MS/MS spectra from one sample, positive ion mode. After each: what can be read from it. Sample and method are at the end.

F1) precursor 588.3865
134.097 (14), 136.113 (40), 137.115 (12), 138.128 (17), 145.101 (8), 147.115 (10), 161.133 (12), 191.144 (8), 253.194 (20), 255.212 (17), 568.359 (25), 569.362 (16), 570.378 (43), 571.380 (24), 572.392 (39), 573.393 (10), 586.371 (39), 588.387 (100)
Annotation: Mass differences fit H2O to 570.378. Small ions: 161.133 C12H17+, 136.113 C9H14N+. Retention time: 3.3 min.

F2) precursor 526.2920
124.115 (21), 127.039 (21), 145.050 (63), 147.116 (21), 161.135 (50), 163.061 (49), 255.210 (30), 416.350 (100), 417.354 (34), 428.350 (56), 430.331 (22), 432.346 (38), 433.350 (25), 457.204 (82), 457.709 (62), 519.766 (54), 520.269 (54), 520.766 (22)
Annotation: Not annotated. Retention time: 3.3 min.

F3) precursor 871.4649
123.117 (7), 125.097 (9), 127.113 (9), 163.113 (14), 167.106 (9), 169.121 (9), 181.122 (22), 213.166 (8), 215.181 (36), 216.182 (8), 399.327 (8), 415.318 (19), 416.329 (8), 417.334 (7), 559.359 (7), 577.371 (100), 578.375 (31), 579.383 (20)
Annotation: Likely formula C44H70O17 ([M+H]+, ion C44H71O17+). A better scan would help confirm this. Estimated probability 0.72. Retention time: 3.4 min.
Peak formulas, by exact mass: 123.117 C9H15+; 125.097 C8H13O+; 127.113 C8H15O+; 163.113 C11H15O+; 167.106 C10H15O2+; 169.121 C10H17O2+; 181.122 C11H17O2+; 213.166 C16H21+; 215.181 C16H23+; 399.327 C27H43O2+; 577.371 C33H53O8+
Candidates for C44H70O17 [M+H]+, with the chance of each: CC1=C(CCC(C)COC2OC(CO)C(O)C(O)C2O)OC2CC3C4CC=C5CC(OC6OC(CO)C(OC7OCC(O)C(O)C7O)C(O)C6O)CCC5(C)C4CCC3(C)C12: 4%; Capsicoside C3, CC1CCC2(OC1)OC1CC3C4CC=C5CC(OC6OC(CO)C(OC7OC(CO)C(O)C(OC8OCC(O)C(O)C8O)C7O)C(O)C6O)CCC5(C)C4CCC3(C)C1C2C: 4%; CC1CCC2(OC1)OC1CC3C4CC=C5CC(OC6OC(CO)C(OC7OC(COC8OCC(O)C(O)C8O)C(O)C(O)C7O)C(O)C6O)CCC5(C)C4CCC3(C)C1C2C (in silico): 3%; other: 89%

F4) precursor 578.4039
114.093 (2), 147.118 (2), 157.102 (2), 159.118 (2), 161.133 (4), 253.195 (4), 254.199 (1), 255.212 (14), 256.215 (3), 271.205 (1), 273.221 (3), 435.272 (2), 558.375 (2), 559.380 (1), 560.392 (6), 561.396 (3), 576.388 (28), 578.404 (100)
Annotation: Likely formula C33H55NO7 ([M+H]+, ion C33H56NO7+). Likely class: Steroids and steroid derivatives. Estimated probability 0.88. Retention time: 3.2 min.
Peak formulas, by exact mass: 114.093 C6H12NO+; 147.118 C11H15+; 157.102 C12H13+; 159.118 C12H15+; 161.133 C12H17+; 253.195 C19H25+; 255.212 C19H27+; 271.205 C19H27O+; 273.221 C19H29O+; 560.392 C33H54NO6+ (loss of H2O); 578.404 C33H56NO7+ (precursor)
Candidates for C33H55NO7 [M+H]+, with the chance of each: CC1CCC2(NC1)OC1CC3C4CCC5CC(OC6OC(CO)C(O)C(O)C6O)CCC5(C)C4CCC3(C)C1C2C: 47%; Capsicastrine, CC1CCC(C(C)C2C(O)CC3C4CC=C5CC(OC6OC(CO)C(O)C(O)C6O)CCC5(C)C4CCC32C)NC1: 19%; other: 34%

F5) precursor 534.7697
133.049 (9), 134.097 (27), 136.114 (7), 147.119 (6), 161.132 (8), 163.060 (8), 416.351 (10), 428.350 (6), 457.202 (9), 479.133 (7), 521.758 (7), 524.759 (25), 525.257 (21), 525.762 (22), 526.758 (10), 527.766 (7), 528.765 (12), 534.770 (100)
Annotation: Small ions: 136.114 C9H14N+. Retention time: 3.3 min.

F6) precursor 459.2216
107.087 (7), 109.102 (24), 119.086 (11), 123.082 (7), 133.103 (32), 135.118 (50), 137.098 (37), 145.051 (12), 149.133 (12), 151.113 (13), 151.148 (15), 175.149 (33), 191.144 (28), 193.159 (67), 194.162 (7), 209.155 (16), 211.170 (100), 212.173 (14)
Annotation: Tentatively CC1=CC(=O)CC(C)(C)C1CCC(C)OC1OC(COC(=O)CC(=O)O)C(O)C(O)C1O or a related isomer (C22H34O10, [M+H]+). Likely class: Fatty Acyls. Estimated probability 0.66. Retention time: 3.3 min.
Peak formulas, by exact mass: 107.087 C8H11+; 109.102 C8H13+; 119.086 C9H11+; 123.082 C8H11O+; 133.103 C10H13+; 135.118 C10H15+; 137.098 C9H13O+; 145.051 C6H9O4+; 149.133 C11H17+; 151.113 C10H15O+; 151.148 C11H19+; 175.149 C13H19+; 191.144 C13H19O+; 193.159 C13H21O+; 209.155 C13H21O2+; 211.170 C13H23O2+
Candidates for C22H34O10 [M+H]+, with the chance of each: CC1=CC(=O)CC(C)(C)C1CCC(C)OC1OC(COC(=O)CC(=O)O)C(O)C(O)C1O: 66%; other: 34%

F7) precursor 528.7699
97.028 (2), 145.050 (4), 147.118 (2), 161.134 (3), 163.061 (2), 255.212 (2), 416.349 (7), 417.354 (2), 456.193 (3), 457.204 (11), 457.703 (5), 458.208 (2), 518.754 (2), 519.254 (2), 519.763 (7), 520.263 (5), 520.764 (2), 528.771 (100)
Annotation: Small ions: 147.118 C11H15+. Retention time: 3.2 min.

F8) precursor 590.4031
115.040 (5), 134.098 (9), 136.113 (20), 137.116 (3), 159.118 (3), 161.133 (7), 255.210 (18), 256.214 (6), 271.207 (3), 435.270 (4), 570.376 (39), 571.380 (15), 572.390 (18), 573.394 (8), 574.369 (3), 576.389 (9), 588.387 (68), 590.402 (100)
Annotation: Tentative formulas, best first: C29H56N3O9+, score 0.16. Small ions: 161.133 C12H17+, 136.113 C9H14N+, 134.098 C9H12N+. Retention time: 3.3 min.

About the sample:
Sample origin: Solanum lycopersicum
Mass spectrometer: maXis
Method: maXis QTOF, C18, positive mode
Material: petiole
Data set: 3D Nightshade MaXis
Accession: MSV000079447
